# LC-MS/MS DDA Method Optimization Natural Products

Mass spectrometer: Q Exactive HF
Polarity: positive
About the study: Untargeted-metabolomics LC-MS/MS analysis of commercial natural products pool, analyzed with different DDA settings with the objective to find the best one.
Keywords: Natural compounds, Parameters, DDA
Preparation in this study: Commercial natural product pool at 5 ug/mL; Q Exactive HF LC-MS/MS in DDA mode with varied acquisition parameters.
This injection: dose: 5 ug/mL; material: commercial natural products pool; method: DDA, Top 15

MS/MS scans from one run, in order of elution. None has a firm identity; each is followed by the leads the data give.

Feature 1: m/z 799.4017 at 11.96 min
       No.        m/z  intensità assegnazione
         1    57.0706          9    C4H9+
         2    74.0970        100  C4H12N+
         3    93.0704         18    C7H9+
         4    95.0497         16   C6H7O+
         5    95.0857         24   C7H11+
         6    97.0654         10   C6H9O+
         7   105.0699         10    C8H9+
         8   107.0857         28   C8H11+
         9   109.0650         12   C7H9O+
        10   109.1016         12   C8H13+
        11   123.0808         25  C8H11O+
        12   133.1014          9  C10H13+
        13   145.1013          9  C11H13+
        14   151.0754         36 C9H11O2+
        15   161.0961         13 C11H13O+
        16   163.1118         17 C11H15O+
        17   173.1328         10  C13H17+
        18   175.1118          8 C12H15O+
        19   179.1069         19 C11H15O2+
        20   191.1065         12 C12H15O2+
        21   217.0152         25
        22   217.0419         18
        23   302.0646         11 C12H14O9+•
        24   303.3113         10
        25   303.3466          8
        26   340.0812         15 C18H14NO6+
        27   378.1402          8 C15H24NO10+
        28   406.1264         23 C20H22O9+•
-> Best ion formula, uncertain: C42H59N2O13+. Estimated probability 0.61.

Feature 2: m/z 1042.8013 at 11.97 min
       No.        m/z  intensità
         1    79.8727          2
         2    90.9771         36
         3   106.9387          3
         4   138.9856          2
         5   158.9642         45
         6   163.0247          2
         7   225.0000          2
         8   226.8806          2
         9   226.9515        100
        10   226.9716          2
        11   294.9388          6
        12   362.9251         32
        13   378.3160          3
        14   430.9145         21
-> Likely salt cluster ion: C15H11O26F6Na14+. Estimated probability 0.90.

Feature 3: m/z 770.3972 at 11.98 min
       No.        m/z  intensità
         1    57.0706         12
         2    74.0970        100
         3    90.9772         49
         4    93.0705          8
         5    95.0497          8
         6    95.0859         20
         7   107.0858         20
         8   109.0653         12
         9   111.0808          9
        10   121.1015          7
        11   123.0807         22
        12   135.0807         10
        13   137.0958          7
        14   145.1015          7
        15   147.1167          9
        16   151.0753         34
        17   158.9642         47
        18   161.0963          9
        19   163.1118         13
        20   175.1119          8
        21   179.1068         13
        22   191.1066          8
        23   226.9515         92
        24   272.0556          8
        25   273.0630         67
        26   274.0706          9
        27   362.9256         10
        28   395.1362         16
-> Small ions: 163.1118 C11H15O+, 147.1167 C11H15+, 145.1015 C11H13+, 135.0807 C9H11O+, 123.0807 C8H11O+, 121.1015 C9H13+, 111.0808 C7H11O+, 109.0653 C7H9O+, 107.0858 C8H11+, 95.0859 C7H11+, 95.0497 C6H7O+, 93.0705 C7H9+, 74.0970 C4H12N+.

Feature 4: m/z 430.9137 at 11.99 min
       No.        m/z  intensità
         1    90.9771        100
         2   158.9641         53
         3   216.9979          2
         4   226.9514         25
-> Likely salt cluster ion: C6H6O12Na7+. Estimated probability 0.84.

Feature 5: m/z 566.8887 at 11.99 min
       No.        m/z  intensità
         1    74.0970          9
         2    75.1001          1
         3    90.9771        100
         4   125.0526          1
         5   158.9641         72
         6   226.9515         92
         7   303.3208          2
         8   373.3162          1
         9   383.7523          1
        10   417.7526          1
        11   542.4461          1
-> Reads as inorganic or metal-containing ion. Estimated probability 0.80.

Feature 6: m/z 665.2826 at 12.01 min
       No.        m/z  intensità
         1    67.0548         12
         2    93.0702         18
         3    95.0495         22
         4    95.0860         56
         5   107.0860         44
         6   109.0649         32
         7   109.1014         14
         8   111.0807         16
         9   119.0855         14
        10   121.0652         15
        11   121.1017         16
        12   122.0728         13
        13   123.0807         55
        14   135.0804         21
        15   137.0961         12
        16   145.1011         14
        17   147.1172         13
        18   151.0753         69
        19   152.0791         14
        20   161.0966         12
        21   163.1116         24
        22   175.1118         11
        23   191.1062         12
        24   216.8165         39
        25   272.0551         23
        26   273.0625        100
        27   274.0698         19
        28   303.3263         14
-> Small ions: 163.1116 C11H15O+, 147.1172 C11H15+, 145.1011 C11H13+, 137.0961 C9H13O+, 135.0804 C9H11O+, 123.0807 C8H11O+, 121.1017 C9H13+, 121.0652 C8H9O+, 119.0855 C9H11+, 111.0807 C7H11O+, 109.1014 C8H13+, 109.0649 C7H9O+, 107.0860 C8H11+, 95.0860 C7H11+, 95.0495 C6H7O+, 93.0702 C7H9+, 67.0548 C5H7+.

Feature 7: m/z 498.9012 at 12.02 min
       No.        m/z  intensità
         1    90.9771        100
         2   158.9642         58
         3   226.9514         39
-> Likely salt cluster ion: C7H3O10F6Na6+. Estimated probability 0.96.

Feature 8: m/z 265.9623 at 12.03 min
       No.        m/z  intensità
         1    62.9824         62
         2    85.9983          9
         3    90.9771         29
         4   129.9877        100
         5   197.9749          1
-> Reads as inorganic or metal-containing ion. Estimated probability 0.80.

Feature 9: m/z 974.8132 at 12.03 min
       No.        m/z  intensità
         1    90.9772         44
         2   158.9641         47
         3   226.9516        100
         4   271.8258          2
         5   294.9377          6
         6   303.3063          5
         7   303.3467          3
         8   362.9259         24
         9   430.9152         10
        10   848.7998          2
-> Likely salt cluster ion: C14H10O24F6Na13+. Estimated probability 0.88.

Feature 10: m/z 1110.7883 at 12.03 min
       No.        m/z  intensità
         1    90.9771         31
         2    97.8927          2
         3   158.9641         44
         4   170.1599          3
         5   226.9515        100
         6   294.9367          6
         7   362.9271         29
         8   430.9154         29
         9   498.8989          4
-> Likely salt cluster ion: C16H12O28F6Na15+. Estimated probability 0.89.

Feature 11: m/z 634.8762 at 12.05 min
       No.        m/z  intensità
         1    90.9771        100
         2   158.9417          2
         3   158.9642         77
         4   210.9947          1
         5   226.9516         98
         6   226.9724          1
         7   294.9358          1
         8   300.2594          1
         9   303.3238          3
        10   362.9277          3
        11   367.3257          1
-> Reads as inorganic or metal-containing ion. Estimated probability 0.80.

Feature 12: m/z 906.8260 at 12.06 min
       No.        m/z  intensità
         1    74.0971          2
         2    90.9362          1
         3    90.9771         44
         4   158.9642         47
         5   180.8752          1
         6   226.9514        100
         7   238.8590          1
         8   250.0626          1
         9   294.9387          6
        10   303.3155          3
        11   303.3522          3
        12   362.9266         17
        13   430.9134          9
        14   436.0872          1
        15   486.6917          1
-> Likely salt cluster ion: C13H13O26Na14+. This scan alone may not settle the call. Estimated probability 0.88.

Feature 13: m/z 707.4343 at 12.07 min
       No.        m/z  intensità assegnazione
         1    64.9783          2
         2    83.0204          2
         3   250.1624          2
         4   288.0401          2
         5   303.3236          6
         6   344.0581          2
         7   475.3036         17 C26H44NaO6+
         8   493.3101         14
         9   515.3292          5
        10   548.7028          2
        11   595.3893          4
        12   613.4059          4
        13   671.4119          6
        14   675.3983          4
        15   689.4240         51 C37H62NaO10+ (H2O lost)
        16   707.4316        100 precursor
-> Tentatively CCC1(C2CCC(CC)(C3OC(C4OC(O)(CO)C(C)CC4C)CC3C)O2)CCC2(CC(O)C(C)C(C(C)C(OC)C(C)C(=O)O)O2)O1 or a related isomer (C37H64O11, [M+Na]+). Likely class: Fatty Acyls. This scan alone may not settle the call. Estimated probability 0.50.
Chance of each structure for C37H64O11 [M+Na]+: CCC1(C2CCC(CC)(C3OC(C4OC(O)(CO)C(C)CC4C)CC3C)O2)CCC2(CC(O)C(C)C(C(C)C(OC)C(C)C(=O)O)O2)O1, p=11%; CCC1(C2OC(C3OC(O)(CO)C(C)CC3C)CC2C)CCC(C2(C)CCC3(CC(O)C(C)C(C(C)C(CCCC(=O)O)OC)O3)O2)O1, p=6%; CCC1(O)OC(C2CC(C)C(C3(CC)CCC(C4(C)CCC5(CC(O)C(C)C(C(C)C(OC)C(C)C(=O)O)O5)O4)O3)O2)C(C)C(O)C1C (in silico), p=4%; something else, p=79%

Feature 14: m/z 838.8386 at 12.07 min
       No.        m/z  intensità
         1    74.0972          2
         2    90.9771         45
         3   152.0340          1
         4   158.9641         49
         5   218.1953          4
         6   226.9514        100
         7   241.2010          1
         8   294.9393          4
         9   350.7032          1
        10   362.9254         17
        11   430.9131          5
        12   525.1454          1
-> Likely salt cluster ion: C12H8O20F6Na11+. This scan alone may not settle the call. Estimated probability 0.88.

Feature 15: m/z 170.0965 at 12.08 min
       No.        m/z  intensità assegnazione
         1    53.0789          2
         2    55.9584          2
         3    57.0452          2
         4    92.0498         13 C6H6N+ (C6H6 lost)
         5    93.0577         13  C6H7N+•
         6   114.1277         11
         7   142.0940          3
         8   170.0965        100 precursor
-> Ion formula C12H12N+; adduct and structure open. Likely class: Benzene and substituted derivatives. This scan alone may not settle the call. Estimated probability 0.98.

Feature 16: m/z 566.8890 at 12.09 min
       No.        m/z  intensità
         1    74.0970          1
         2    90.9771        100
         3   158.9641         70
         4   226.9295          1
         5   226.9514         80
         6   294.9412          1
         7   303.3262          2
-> Reads as inorganic or metal-containing ion. Estimated probability 0.80.

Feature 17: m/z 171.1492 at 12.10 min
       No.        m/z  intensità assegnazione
         1    55.0550          6    C4H7+
         2    57.0706          5    C4H9+
         3    62.9823         13
         4    70.0703          5
         5    72.0450         88 C3H6NO+ (C6H13N lost)
         6    83.0858         20 C6H11+ (C3H8N2O lost)
         7    89.0714         97 C3H9N2O+ (C6H10 lost)
         8   100.1123          8 C6H14N+ (C3H5NO lost)
         9   171.1490        100 precursor
-> C9H19N2O+; most likely C9H18N2O as [M+H]+. No structure assigned. Estimated probability 0.90.
Chance of each structure for C9H18N2O [M+H]+: 3-Cyclohexyl-1,1-dimethylurea, CN(C)C(=O)NC1CCCCC1, p=15%; something else, p=85%

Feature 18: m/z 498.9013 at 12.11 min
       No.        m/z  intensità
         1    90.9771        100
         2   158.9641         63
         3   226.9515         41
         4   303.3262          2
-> Likely salt cluster ion: C7H3O10F6Na6+. Estimated probability 0.96.

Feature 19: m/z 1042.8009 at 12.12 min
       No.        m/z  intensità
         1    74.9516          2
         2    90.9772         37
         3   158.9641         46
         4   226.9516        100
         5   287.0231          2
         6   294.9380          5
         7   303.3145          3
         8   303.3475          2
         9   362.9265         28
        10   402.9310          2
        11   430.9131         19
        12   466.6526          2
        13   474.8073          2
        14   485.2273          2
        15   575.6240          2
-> Likely salt cluster ion: C15H11O26F6Na14+. Estimated probability 0.90.
